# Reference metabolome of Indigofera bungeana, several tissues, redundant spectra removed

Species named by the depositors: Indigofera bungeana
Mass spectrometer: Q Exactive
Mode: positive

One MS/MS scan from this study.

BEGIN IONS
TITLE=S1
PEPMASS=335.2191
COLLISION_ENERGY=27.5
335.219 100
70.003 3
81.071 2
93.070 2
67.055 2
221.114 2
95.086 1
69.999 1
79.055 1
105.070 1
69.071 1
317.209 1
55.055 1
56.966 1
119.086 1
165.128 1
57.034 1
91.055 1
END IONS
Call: Tentative composition C18H32NaO4+. Estimated probability 0.70.
Annotated peaks: 55.055: C4H7+ | 57.034: C3H5O+ | 67.055: C5H7+ | 69.071: C5H9+ | 79.055: C6H7+ | 81.071: C6H9+ | 91.055: C7H7+ | 93.070: C7H9+ | 95.086: C7H11+ | 105.070: C8H9+ | 119.086: C9H11+ | 165.128: C11H17O+ | 221.114: C11H18NaO3+ | 317.209: C18H30NaO3+ (loss of H2O) | 335.219: C18H32NaO4+ (precursor)
